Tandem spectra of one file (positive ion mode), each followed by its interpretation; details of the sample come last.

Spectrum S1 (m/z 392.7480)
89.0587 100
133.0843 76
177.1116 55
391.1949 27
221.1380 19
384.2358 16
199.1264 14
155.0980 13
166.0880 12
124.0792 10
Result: Low-mass fragments fit 89.0587 C4H9O2+. Often a marker: 89.0587 (polyethylene glycol unit); isomers are possible. No formula scored well. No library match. RT 3.2 min.

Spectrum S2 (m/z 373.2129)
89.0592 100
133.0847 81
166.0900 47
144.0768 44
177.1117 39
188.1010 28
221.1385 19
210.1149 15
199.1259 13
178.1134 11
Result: Probably not a sample metabolite as such: magnesium adduct ion, MgC11H33N4O8+. RT 3.2 min.

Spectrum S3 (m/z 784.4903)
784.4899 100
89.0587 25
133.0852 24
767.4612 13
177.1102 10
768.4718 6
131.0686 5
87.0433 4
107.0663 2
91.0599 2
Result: [M+NH4]+ of C34H70O18, probably HO-PEG17-OH, OCCOCCOCCOCCOCCOCCOCCOCCOCCOCCOCCOCCOCCOCCOCCOCCOCCO. This scan alone may not settle the call. RT 3.2 min.
Fragment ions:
  87.0433: C4H7O2+
  89.0587: C4H9O2+ (piece *CCOCCO)
  133.0852: C6H13O3+ (piece *CCOCCOCCO)
  767.4612: C34H71O18+ (NH3 lost)
  784.4899: precursor
Chance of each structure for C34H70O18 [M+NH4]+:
  HO-PEG17-OH, OCCOCCOCCOCCOCCOCCOCCOCCOCCOCCOCCOCCOCCOCCOCCOCCOCCO: 78%
  other: 22%

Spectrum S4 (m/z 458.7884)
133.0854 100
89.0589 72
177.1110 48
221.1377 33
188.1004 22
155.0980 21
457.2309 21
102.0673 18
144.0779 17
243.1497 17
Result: Low-mass fragments fit 89.0589 C4H9O2+. Often a marker: 89.0589 (polyethylene glycol unit); isomers are possible. No formula scored well. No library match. RT 3.3 min.

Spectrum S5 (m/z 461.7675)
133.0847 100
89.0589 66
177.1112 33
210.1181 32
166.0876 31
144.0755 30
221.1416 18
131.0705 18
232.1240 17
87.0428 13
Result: Low-mass fragments fit 144.0755 C5H10N3O2+, 131.0705 C6H11O3+, 89.0589 C4H9O2+, 87.0428 C4H7O2+. Often a marker: 89.0589 (polyethylene glycol unit); isomers are possible. No formula scored well. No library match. RT 3.4 min.

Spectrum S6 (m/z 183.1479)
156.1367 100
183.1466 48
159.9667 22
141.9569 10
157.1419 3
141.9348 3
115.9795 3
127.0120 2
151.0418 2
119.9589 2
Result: Ion formula probably C10H19N2O+. This scan alone may not settle the call. Much of the strong signal is not assigned to this ion. RT 3.2 min.

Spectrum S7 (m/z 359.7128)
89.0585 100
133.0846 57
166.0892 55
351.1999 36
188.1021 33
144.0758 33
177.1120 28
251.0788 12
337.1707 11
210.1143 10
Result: Low-mass fragments fit 144.0758 C5H10N3O2+, 89.0585 C4H9O2+. Often a marker: 89.0585 (polyethylene glycol unit); isomers are possible. No formula scored well. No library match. RT 3.1 min.

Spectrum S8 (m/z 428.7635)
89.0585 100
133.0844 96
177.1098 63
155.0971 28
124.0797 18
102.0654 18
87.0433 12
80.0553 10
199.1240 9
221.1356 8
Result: Low-mass fragments fit 102.0654 C3H8N3O+, 89.0585 C4H9O2+, 87.0433 C4H7O2+. Often a marker: 89.0585 (polyethylene glycol unit); isomers are possible. No formula scored well. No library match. RT 3.3 min.

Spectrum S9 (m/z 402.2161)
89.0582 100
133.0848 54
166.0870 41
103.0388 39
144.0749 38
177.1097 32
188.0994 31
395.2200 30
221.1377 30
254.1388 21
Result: Probably not a sample metabolite as such: magnesium adduct ion, MgC12H34N4O9+. RT 3.2 min.

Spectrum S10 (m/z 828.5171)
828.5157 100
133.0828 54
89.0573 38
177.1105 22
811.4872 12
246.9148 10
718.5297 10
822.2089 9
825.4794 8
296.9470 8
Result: Ion formula probably C36H78NO19+. This scan alone may not settle the call. RT 3.3 min.

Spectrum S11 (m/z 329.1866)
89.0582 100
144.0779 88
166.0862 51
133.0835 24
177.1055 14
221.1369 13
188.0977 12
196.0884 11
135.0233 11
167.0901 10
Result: Ion formula probably C19H25N2O3+. RT 3.0 min.

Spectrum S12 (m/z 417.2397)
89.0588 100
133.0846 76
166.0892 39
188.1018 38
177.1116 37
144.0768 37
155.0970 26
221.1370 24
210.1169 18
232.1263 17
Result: Low-mass fragments fit 89.0588 C4H9O2+. Often a marker: 89.0588 (polyethylene glycol unit); isomers are possible. No formula scored well. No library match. RT 3.2 min.

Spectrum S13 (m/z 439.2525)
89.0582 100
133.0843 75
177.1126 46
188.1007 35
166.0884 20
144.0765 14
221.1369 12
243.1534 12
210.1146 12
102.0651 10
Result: Ion formula probably C20H39O10+. Another ion of the same compound would help confirm this. Much of the strong signal is not assigned to this ion. RT 3.3 min.

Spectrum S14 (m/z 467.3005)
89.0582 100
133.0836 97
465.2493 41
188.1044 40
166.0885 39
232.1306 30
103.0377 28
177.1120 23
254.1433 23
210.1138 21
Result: Ion formula probably C26H43O7+. Much of the strong signal is not assigned to this ion. RT 3.3 min.

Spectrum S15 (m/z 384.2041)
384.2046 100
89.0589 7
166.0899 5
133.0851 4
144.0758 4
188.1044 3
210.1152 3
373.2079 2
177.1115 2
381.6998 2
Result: Low-mass fragments fit 144.0758 C5H10N3O2+, 89.0589 C4H9O2+. Often a marker: 89.0589 (polyethylene glycol unit); isomers are possible. No formula scored well. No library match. RT 3.1 min.

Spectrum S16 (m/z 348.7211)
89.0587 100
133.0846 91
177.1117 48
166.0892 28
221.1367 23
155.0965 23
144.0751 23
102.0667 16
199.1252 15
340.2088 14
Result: Low-mass fragments fit 89.0587 C4H9O2+. Often a marker: 89.0587 (polyethylene glycol unit); isomers are possible. No formula scored well. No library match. RT 3.1 min.

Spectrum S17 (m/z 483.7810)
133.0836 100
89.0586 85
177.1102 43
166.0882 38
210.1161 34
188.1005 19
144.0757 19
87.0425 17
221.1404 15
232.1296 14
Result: Low-mass fragments fit 144.0757 C5H10N3O2+, 89.0586 C4H9O2+. Often a marker: 89.0586 (polyethylene glycol unit); isomers are possible. No formula scored well. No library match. RT 3.4 min.

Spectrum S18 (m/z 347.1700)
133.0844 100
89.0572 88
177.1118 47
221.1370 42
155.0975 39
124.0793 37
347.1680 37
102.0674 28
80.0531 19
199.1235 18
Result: Ion formula probably C16H27O8+. This scan alone may not settle the call. Much of the strong signal is not assigned to this ion. RT 3.1 min.

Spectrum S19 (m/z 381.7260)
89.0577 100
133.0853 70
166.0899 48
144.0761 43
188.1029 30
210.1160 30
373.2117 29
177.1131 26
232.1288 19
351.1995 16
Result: Low-mass fragments fit 144.0761 C5H10N3O2+. No formula scored well. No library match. RT 3.2 min.

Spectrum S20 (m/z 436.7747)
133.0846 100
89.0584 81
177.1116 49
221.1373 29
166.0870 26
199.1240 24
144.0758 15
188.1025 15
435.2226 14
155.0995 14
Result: Low-mass fragments fit 166.0870 C9H12NO2+, 144.0758 C5H10N3O2+. No formula scored well. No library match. RT 3.3 min.

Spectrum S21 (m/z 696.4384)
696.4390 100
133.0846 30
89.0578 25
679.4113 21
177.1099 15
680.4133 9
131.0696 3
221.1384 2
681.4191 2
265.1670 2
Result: [M+NH4]+ of C30H62O16, probably HO-PEG15-OH, OCCOCCOCCOCCOCCOCCOCCOCCOCCOCCOCCOCCOCCOCCOCCO. This scan alone may not settle the call. RT 3.1 min.
Fragment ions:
  131.0696: C6H11O3+
  133.0846: C6H13O3+ (piece *CCOCCOCCO)
  221.1384: C10H21O5+ (piece *CCOCCOCCOCCOCCO)
  679.4113: C30H63O16+ (NH3 lost)
  696.4390: precursor
Chance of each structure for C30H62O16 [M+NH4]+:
  HO-PEG15-OH, OCCOCCOCCOCCOCCOCCOCCOCCOCCOCCOCCOCCOCCOCCOCCO: 80%
  other: 20%

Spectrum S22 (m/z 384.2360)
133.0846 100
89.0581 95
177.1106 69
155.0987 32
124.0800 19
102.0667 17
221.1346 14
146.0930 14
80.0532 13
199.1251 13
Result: Ion formula probably C20H34NO6+. This scan alone may not settle the call. RT 3.2 min.
Fragment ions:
  133.0846: C6H13O3+
  177.1106: C8H17O4+

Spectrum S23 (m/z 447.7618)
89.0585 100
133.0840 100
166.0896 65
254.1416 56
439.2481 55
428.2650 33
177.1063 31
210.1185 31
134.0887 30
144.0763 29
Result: Low-mass fragments fit 89.0585 C4H9O2+. Often a marker: 89.0585 (polyethylene glycol unit); isomers are possible. No formula scored well. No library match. RT 3.3 min.

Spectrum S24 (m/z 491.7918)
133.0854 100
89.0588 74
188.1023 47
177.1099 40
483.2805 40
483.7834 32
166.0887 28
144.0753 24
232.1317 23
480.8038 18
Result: Low-mass fragments fit 89.0588 C4H9O2+. Often a marker: 89.0588 (polyethylene glycol unit); isomers are possible. No formula scored well. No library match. RT 3.4 min.

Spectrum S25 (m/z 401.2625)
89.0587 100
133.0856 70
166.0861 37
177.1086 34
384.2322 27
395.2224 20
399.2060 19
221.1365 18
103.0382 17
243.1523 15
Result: Low-mass fragments fit 103.0382 C4H7O3+, 89.0587 C4H9O2+. Often a marker: 89.0587 (polyethylene glycol unit); isomers are possible. No formula scored well. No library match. RT 3.2 min.

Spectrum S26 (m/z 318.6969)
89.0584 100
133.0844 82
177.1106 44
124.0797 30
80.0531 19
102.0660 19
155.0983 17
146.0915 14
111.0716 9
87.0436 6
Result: Low-mass fragments fit 87.0436 C4H7O2+. No formula scored well. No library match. RT 3.0 min.

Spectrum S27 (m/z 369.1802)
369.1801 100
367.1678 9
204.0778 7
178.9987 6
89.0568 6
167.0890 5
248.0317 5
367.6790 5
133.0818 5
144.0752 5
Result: Ion formula probably C21H25N2O4+. RT 3.1 min.

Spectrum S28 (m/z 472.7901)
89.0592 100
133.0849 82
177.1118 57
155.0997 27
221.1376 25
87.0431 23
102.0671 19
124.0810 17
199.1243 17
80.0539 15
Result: Low-mass fragments fit 89.0592 C4H9O2+, 87.0431 C4H7O2+. Often a marker: 89.0592 (polyethylene glycol unit); isomers are possible. No formula scored well. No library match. RT 3.4 min.

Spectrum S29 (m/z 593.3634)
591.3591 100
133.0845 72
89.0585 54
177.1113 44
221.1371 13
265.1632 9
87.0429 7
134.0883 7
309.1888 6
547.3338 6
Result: Low-mass fragments fit 89.0585 C4H9O2+, 87.0429 C4H7O2+. Often a marker: 89.0585 (polyethylene glycol unit); isomers are possible. No formula scored well. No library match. RT 2.9 min.

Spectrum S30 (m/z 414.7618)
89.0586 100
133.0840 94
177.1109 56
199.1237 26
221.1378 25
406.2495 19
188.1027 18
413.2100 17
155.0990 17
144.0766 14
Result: Low-mass fragments fit 89.0586 C4H9O2+. Often a marker: 89.0586 (polyethylene glycol unit); isomers are possible. No formula scored well. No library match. RT 3.2 min.

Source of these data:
Source: Homo sapiens
Acquired on: maXis
Study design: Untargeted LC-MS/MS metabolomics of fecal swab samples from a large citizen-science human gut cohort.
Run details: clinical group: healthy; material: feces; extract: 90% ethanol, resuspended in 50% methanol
Data set: AmericanGut3K dataset
Keywords: Fecal
